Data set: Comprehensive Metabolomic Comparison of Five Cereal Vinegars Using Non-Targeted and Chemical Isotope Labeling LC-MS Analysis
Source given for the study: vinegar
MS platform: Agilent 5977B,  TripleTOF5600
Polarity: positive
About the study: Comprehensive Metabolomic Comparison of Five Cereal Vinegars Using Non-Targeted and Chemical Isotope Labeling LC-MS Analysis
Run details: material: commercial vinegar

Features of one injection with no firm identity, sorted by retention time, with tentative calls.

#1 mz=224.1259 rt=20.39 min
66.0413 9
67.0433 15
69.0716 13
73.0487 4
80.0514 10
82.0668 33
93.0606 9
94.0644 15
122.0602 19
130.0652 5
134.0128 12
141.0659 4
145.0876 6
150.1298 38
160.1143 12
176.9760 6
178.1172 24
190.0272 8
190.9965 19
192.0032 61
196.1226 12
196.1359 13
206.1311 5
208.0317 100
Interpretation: Tentative composition C12H18NO3+. This scan alone may not settle the call. Some main peaks are unassigned, so the spectrum may be mixed.

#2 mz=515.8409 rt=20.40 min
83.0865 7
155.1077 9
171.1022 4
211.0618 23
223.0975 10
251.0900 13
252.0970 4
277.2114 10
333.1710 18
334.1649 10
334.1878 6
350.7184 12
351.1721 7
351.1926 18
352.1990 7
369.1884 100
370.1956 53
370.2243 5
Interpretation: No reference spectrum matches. No formula scored well. Small ions: 155.1077 C9H15O2+, 83.0865 C6H11+.

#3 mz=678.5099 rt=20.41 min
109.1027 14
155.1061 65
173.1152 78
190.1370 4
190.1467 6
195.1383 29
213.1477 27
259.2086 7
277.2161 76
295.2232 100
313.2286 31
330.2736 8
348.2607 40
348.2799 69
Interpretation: Tentative composition C36H72NO10+. This scan alone may not settle the call. (p = 0.70).
Peak formulas, by exact mass: 348.2799 C26H36+•; 277.2161 C18H29O2+; 213.1477 C12H21O3+; 195.1383 C12H19O2+; 155.1061 C9H15O2+

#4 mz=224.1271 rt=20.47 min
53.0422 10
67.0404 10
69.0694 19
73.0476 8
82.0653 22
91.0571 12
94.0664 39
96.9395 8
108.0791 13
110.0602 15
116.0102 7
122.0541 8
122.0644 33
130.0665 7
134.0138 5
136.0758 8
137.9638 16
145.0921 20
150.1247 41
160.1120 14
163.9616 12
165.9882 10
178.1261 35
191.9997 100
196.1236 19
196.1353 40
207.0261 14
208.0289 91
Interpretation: Tentative composition C12H18NO3+. Some main peaks are unassigned, so the spectrum may be mixed.

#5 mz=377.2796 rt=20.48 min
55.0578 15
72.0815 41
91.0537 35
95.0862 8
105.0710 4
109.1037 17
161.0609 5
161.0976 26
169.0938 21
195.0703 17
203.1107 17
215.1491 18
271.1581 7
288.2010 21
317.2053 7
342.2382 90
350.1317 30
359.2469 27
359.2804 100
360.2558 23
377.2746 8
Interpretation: Tentative composition C22H37N2O3+.

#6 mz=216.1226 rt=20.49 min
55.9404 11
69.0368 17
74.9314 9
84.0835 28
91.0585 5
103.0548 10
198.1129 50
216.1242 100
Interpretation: Ion formula C10H18NO4+; adduct and structure open.

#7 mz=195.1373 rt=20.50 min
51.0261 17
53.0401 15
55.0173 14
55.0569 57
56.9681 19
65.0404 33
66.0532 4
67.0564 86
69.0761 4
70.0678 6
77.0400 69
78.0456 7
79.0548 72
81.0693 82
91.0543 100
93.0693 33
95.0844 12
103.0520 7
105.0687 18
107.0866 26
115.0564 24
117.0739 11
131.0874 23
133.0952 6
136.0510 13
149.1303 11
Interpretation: Ion formula C12H19O2+; adduct and structure open. This ion alone may not settle the call.

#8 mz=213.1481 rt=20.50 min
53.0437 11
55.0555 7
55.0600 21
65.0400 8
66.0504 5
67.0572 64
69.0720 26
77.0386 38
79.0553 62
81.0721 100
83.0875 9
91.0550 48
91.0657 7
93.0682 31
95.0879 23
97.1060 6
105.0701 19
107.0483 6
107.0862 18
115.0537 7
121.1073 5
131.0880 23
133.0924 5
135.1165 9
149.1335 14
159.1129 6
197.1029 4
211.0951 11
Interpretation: Ion formula C12H21O3+; adduct and structure open. This ion alone may not settle the call. Some main peaks are unassigned, so the spectrum may be mixed.

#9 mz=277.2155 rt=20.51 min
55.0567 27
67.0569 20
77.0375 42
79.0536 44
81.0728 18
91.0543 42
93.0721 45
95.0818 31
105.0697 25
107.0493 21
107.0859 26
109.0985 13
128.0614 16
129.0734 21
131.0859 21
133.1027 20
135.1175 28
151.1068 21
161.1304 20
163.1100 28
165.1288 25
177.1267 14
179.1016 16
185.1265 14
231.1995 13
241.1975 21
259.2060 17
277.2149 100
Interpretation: Ion formula C18H29O2+; adduct and structure open.

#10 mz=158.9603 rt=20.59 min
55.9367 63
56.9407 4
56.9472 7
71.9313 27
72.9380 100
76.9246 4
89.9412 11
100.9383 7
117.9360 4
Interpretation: Likely inorganic or metal-containing ion. (p = 0.80)

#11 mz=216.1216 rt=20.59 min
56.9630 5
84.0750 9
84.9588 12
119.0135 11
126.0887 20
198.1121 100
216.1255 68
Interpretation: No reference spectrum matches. Tentative formulas, best first: C10H18NO4+ (score 0.76, explains 41%). If right, neutral C10H17NO4, [M+H]+. Precursor loses H2O to 198.1121.

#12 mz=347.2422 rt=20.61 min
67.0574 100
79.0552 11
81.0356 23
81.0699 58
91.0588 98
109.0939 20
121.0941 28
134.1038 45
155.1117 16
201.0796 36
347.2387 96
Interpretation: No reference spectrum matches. No formula scored well. Small ions: 81.0699 C6H9+, 79.0552 C6H7+.

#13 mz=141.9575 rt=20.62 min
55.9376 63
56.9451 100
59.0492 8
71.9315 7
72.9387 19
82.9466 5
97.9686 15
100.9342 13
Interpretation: Likely inorganic or metal-containing ion. (p = 0.80)

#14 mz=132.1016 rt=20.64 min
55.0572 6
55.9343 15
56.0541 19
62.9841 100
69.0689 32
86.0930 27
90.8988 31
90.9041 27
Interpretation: Ion formula C6H14NO2+; adduct and structure open. Some main peaks are unassigned, so the spectrum may be mixed.

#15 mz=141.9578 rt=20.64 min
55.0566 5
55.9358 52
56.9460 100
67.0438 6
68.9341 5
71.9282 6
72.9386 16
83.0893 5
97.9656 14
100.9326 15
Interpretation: Likely inorganic or metal-containing ion. (p = 0.80)

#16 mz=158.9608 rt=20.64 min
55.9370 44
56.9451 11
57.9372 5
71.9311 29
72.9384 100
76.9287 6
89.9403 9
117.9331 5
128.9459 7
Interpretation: Likely inorganic or metal-containing ion. (p = 0.80)

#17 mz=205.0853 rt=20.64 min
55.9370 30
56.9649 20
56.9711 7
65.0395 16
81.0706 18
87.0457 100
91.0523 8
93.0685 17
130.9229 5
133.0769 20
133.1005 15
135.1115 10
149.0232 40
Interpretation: Tentative composition C12H13O3+. This scan alone may not settle the call. Some main peaks are unassigned, so the spectrum may be mixed.

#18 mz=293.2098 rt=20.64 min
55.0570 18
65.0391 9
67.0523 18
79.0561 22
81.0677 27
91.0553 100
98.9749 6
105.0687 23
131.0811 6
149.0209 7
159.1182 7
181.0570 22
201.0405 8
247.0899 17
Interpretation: Ion formula C18H29O3+; adduct and structure open. This scan alone may not settle the call.

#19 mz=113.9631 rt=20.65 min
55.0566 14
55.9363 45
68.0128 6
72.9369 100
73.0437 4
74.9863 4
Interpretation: Likely inorganic or metal-containing ion. (p = 0.80)
